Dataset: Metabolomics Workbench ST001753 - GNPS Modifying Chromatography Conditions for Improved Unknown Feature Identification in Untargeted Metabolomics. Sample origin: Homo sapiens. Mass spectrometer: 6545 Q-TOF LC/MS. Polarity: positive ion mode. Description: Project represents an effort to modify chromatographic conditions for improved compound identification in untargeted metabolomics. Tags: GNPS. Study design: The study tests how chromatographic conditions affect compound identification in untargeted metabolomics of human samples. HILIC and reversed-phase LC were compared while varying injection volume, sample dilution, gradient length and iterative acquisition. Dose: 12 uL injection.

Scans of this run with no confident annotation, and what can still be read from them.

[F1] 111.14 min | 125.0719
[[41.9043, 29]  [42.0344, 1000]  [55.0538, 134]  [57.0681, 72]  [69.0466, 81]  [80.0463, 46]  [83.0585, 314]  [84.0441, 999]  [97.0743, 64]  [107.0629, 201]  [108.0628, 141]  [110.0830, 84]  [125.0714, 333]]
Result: Small ions: 84.0441 C4H6NO+, 55.0538 C4H7+, 42.0344 C2H4N+. Often a marker: 84.0441 (glutamate or glutamine fragment); isomers are possible.

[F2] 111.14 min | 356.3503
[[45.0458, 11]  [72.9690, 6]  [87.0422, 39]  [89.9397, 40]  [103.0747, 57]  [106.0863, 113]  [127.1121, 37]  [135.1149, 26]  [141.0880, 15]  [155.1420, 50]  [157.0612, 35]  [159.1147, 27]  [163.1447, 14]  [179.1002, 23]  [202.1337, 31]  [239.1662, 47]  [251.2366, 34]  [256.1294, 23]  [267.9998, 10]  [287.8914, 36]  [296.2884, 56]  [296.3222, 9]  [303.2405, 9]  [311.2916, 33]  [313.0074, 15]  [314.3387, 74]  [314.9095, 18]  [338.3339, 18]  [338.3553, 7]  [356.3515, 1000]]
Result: Neutral losses: C2H2O to 314.3387, C2H7N to 311.2916. Fragment formulas: 155.1420 C10H19O+, 106.0863 C4H12NO2+, 103.0747 C5H11O2+. Tentative composition C22H46NO2+.

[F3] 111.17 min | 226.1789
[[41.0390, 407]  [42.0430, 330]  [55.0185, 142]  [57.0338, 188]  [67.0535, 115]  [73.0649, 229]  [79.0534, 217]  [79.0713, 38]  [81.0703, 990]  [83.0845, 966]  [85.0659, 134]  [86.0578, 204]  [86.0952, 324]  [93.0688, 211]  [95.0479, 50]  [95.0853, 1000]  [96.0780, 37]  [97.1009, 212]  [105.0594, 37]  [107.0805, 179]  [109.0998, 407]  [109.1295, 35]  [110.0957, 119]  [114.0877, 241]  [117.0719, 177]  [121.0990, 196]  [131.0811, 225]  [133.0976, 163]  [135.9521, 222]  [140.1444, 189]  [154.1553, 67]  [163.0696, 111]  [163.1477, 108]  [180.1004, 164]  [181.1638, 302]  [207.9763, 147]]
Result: Tentative composition C13H24NO2+.

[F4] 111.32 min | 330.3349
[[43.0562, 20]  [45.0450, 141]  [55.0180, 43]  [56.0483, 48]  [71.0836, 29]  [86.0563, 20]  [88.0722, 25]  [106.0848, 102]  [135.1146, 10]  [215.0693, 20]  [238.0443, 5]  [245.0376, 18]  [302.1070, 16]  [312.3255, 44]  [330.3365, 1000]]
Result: Neutral losses: H2O to 312.3255. Fragments: 312.3255 C20H42NO+, 56.0483 C3H6N+. The ion is C20H44NO2+.

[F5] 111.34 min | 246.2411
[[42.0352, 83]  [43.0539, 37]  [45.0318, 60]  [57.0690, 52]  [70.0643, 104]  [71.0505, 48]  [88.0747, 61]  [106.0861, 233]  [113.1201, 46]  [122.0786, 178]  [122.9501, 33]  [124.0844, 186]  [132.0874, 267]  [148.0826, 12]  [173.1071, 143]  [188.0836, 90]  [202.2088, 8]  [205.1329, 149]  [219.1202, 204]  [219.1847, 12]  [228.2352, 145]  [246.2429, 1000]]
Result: The ion is C14H32NO2+. This scan alone may not settle the call.

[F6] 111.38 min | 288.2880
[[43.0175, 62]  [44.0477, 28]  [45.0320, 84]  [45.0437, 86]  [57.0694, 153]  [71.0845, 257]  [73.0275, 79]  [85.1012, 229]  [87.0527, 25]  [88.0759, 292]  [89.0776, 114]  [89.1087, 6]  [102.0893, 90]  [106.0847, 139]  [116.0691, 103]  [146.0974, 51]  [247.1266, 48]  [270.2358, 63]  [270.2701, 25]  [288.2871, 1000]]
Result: Assigned ions: 88.0759 C4H10NO+, 85.1012 C6H13+, 71.0845 C5H11+, 57.0694 C4H9+. The ion is C17H38NO2+.
Candidates for C17H34O2 [M+NH4]+, with the chance of each: 29% FA 17:0, CCCCCCCCCCCCCCCCC(=O)O; 9% Methyl hexadecanoate, CCCCCCCCCCCCCCCC(=O)OC; 62% none of these

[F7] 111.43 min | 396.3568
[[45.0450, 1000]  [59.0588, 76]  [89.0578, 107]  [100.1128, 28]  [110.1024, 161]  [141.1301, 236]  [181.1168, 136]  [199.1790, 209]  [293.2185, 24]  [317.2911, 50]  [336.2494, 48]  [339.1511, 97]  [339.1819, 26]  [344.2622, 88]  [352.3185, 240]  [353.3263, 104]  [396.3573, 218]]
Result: Candidate ion formulas, none certain: C23H46N3O2+ (score 0.19, explains 48%).

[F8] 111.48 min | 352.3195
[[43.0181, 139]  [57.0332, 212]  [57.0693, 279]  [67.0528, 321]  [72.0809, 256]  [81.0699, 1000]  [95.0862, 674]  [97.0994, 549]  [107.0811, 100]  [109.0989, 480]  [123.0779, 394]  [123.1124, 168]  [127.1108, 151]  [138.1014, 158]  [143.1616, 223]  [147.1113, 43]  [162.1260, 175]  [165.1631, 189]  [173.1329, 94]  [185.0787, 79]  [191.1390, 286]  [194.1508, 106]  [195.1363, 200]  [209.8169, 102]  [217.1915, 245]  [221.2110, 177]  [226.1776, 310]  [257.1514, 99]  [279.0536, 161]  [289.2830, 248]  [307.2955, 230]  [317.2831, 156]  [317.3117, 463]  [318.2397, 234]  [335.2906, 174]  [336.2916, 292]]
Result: Neutral losses: H2O + NH3 to 317.2831. Assigned ions: 336.2916 C21H38NO2+, 95.0862 C7H11+, 81.0699 C6H9+. Tentative composition C22H42NO2+. Much of the strong signal is not assigned to this ion.

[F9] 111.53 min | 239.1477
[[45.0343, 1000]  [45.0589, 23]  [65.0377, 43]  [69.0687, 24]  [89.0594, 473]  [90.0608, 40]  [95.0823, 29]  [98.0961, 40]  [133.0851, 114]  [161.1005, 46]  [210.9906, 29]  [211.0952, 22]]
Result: Fragments: 89.0594 C4H9O2+, 45.0343 C2H5O+. Likely pentaethylene glycol, OCCOCCOCCOCCOCCO or a close isomer (C10H22O6, [M+H]+). Likely class: Organooxygen compounds.
Candidates for C10H22O6 [M+H]+, with the chance of each: 32% pentaethylene glycol, OCCOCCOCCOCCOCCO; 68% none of these

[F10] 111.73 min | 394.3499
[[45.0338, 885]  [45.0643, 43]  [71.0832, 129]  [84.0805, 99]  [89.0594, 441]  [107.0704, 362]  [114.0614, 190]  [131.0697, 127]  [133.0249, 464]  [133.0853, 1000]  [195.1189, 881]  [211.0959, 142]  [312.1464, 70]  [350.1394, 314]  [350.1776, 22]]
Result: C21H48NO5+; most likely C21H44O5 as [M+NH4]+. No structure assigned. Likely class: Organooxygen compounds. This scan alone may not settle the call.
Candidates for C21H44O5 [M+NH4]+, with the chance of each: 13% 2-[2-[2-(2-tridecoxyethoxy)ethoxy]ethoxy]ethanol, CCCCCCCCCCCCCOCCOCCOCCOCCO; 3% CCCCCCCCCCCC(C)OCCOCCOCCOCCO (in silico); 84% none of these

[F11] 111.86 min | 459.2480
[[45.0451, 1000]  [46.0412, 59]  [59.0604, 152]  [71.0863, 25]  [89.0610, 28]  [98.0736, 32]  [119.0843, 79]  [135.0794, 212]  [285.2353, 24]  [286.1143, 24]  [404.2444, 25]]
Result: Small ions: 59.0604 C2H7N2+. Candidate ion formulas, none certain: C25H35N2O6+ (score 0.33, explains 91%).

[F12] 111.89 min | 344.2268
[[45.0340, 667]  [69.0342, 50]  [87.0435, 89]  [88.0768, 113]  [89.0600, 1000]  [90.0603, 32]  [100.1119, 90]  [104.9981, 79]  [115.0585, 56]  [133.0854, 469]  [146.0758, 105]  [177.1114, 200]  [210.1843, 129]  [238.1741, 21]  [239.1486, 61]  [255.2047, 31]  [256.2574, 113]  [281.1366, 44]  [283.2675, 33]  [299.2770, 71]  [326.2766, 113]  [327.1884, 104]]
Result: Peaks explained: 177.1114 C8H17O4+, 133.0854 C6H13O3+, 89.0600 C4H9O2+, 45.0340 C2H5O+. Likely heptaethylene glycol, OCCOCCOCCOCCOCCOCCOCCO or a close isomer (C14H30O8, [M+NH4]+). Likely class: Organooxygen compounds.
Candidates for C14H30O8 [M+NH4]+, with the chance of each: 49% heptaethylene glycol, OCCOCCOCCOCCOCCOCCOCCO; 51% none of these

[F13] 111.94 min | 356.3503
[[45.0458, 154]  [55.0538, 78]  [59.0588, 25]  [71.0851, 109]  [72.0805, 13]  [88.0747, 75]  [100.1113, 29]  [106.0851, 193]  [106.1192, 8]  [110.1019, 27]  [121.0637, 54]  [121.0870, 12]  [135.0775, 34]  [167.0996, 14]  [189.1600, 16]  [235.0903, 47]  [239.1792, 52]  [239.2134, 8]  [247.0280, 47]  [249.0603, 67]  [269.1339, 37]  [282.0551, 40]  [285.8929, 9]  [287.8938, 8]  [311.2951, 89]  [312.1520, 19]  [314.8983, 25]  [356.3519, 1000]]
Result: Neutral losses: C2H7N to 311.2951. Main product ions: 311.2951 C20H39O2+, 106.0851 C4H12NO2+, 71.0851 C5H11+. C22H46NO2+; most likely C22H45NO2 as [M+H]+. No structure assigned.

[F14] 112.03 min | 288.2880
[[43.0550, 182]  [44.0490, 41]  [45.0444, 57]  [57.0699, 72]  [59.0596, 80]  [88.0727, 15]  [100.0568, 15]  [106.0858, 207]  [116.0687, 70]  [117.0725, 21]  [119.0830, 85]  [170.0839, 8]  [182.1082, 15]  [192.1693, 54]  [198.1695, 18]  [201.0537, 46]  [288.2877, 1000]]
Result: Main product ions: 106.0858 C4H12NO2+, 57.0699 C4H9+, 44.0490 C2H6N+, 43.0550 C3H7+. The ion is C17H38NO2+.
Candidates for C17H34O2 [M+NH4]+, with the chance of each: 30% Methyl hexadecanoate, CCCCCCCCCCCCCCCC(=O)OC; 9% FA 17:0, CCCCCCCCCCCCCCCCC(=O)O; 61% none of these

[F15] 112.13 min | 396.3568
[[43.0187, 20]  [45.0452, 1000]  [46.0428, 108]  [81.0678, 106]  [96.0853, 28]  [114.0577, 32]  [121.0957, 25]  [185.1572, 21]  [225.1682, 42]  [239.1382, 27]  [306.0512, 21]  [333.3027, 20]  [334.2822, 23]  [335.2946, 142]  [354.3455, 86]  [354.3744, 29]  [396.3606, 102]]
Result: Candidate ion formulas, none certain: C23H46N3O2+ (score 0.21, explains 50%).

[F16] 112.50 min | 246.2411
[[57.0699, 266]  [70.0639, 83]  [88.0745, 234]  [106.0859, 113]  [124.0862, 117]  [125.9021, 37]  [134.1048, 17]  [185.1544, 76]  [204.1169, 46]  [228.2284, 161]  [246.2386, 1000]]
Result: Small ions: 106.0859 C4H12NO2+, 88.0745 C4H10NO+, 57.0699 C4H9+.
